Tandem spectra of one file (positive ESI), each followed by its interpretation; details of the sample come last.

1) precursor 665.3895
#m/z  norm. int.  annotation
173.1324  0.32  C13H17+
175.1481  0.30  C13H19+
177.1634  0.29  C13H21+
187.1482  0.66  C14H19+
189.1638  0.50  C14H21+
201.1637  1.00  C15H21+
203.1793  0.40  C15H23+
219.1742  0.56  C15H23O+
235.1699  0.26  C15H23O2+
247.1693  0.39  C16H23O2+
407.3306  0.85  C29H43O+
435.3260  0.87  C30H43O2+
453.3359  0.92  C30H45O3+
471.3466  0.54  C30H47O4+
ID: [M+H]+ of C36H56O11; a weak lead is CC1(C)CCC2(C(=O)O)CCC3(C)C(=CCC4C5(C)CC(O)C(OC6OC(C(=O)O)C(O)C(O)C6O)C(C)(CO)C5CCC43C)C2C1 or something close to it. It comes off at 5.5 min.

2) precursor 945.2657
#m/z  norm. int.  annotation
83.0499  0.05  C5H7O+
111.0444  0.09  C6H7O2+
127.0390  0.07  C6H7O3+
145.0493  0.05  C6H9O4+
152.0703  0.09
157.1226  0.05  C9H17O2+
177.0546  1.00  C10H9O3+
243.1017  0.08  C15H15O3+
265.2318  0.05
317.0655  0.86  C16H13O7+
323.1118  0.27  C16H19O7+
475.3062  0.05
525.2652  0.06  C34H37O5+
ID: Ion C44H49O23+, likely [M+H]+ of C44H48O23; structure open. It comes off at 5.6 min.

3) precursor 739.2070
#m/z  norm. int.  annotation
97.0289  0.17  C5H5O2+
145.0283  0.06  C9H5O2+
149.0233  0.02
167.0337  0.25  C8H7O4+
177.0546  1.00  C10H9O3+
183.0652  0.30  C9H11O4+
189.0909  0.04
207.0648  0.02
225.0756  0.05  C11H13O5+
227.0699  0.03
245.0807  0.11  C14H13O4+
273.0762  0.03
291.0864  0.18  C15H15O6+
309.0962  0.02
ID: Best ion formula, uncertain: C33H39O19+. A better scan would help confirm this. It comes off at 5.7 min.

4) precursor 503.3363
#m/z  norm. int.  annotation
163.1482  0.09  C12H19+
173.1328  0.15  C13H17+
175.1485  0.09  C13H19+
177.1643  0.10  C13H21+
189.1281  0.10  C13H17O+
189.1645  0.11  C14H21+
191.1436  0.10  C13H19O+
203.1794  1.00  C15H23+
393.3144  0.19  C28H41O+
395.3318  0.09  C28H43O+
411.3251  0.20  C28H43O2+ loss of C2H4O4
421.3088  0.09
439.3206  0.38  C29H43O3+ loss of CH2O2 + H2O
457.3311  0.60  C29H45O4+ loss of CH2O2
ID: [M+H]+ of C30H46O6; probably Medicagenic acid, CC1(C)CCC2(C(=O)O)CCC3(C)C(=CCC4C5(C)CC(O)C(O)C(C)(C(=O)O)C5CCC43C)C2C1 or a near isomer. It comes off at 5.7 min.
Structure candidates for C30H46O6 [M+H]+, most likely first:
  Medicagenic acid, CC1(C)CCC2(C(=O)O)CCC3(C)C(=CCC4C5(C)CC(O)C(O)C(C)(C(=O)O)C5CCC43C)C2C1: 0.42
  not listed: 0.58

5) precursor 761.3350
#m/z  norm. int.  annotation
201.0372  0.12  C6H10NaO6+
203.0525  0.66  C6H12NaO6+
377.0360  0.04
377.0839  0.67  C16H18NaO9+
379.0999  1.00  C16H20NaO9+
405.2245  0.24  C21H34NaO6+
407.2403  0.62  C21H36NaO6+
441.1422  0.02
453.1006  0.02
581.2719  0.28  C31H42NaO9+
583.2875  0.10  C31H44NaO9+
670.7672  0.02
746.3581  0.03
761.3344  0.94  C37H54NaO15+ (precursor)
ID: Ion C37H54NaO15+, likely [M+Na]+ of C37H54O15; structure open. It comes off at 5.7 min.

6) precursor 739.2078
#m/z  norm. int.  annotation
97.0288  0.26  C5H5O2+
145.0288  0.04  C9H5O2+
149.0232  0.05  C8H5O3+
167.0340  0.30  C8H7O4+
177.0546  1.00  C10H9O3+
183.0655  0.39  C9H11O4+
189.0905  0.04  C12H13O2+
207.0645  0.05  C11H11O4+
225.0758  0.14  C11H13O5+
227.0701  0.07  C14H11O3+
245.0802  0.16  C14H13O4+
273.0758  0.04  C15H13O5+
291.0865  0.23  C15H15O6+
309.0941  0.04
ID: Best ion formula, uncertain: C33H39O19+. A better scan would help confirm this. It comes off at 5.7 min.

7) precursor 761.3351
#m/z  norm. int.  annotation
201.0370  0.06  C6H10NaO6+
203.0526  0.13  C6H12NaO6+
377.0841  0.18  C16H18NaO9+
379.0999  1.00  C16H20NaO9+
405.2247  0.24  C21H34NaO6+
407.2401  0.13  C21H36NaO6+
581.2726  0.03
583.2890  0.10
761.3351  0.45  C37H54NaO15+ (precursor)
ID: Ion C37H54NaO15+, likely [M+Na]+ of C37H54O15; structure open. It comes off at 5.7 min.

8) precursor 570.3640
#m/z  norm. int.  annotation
81.0704  0.19  C6H9+
93.0704  0.12  C7H9+
95.0858  0.22  C7H11+
105.0702  0.11  C8H9+
109.1015  0.21  C8H13+
119.0858  0.13  C9H11+
120.0657  1.00  C4H10NO3+
121.1011  0.29  C9H13+
123.1170  0.16  C9H15+
133.1013  0.13  C10H13+
147.1169  0.16  C11H15+
149.1325  0.15  C11H17+
203.1797  0.25  C15H23+
271.2429  0.16  C20H31+
ID: Best ion formula, uncertain: C30H52NO9+. Another ion of the same compound would help confirm this. It comes off at 5.7 min.

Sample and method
Species: Celosia argentea
MS platform: Orbitrap Fusion
Sample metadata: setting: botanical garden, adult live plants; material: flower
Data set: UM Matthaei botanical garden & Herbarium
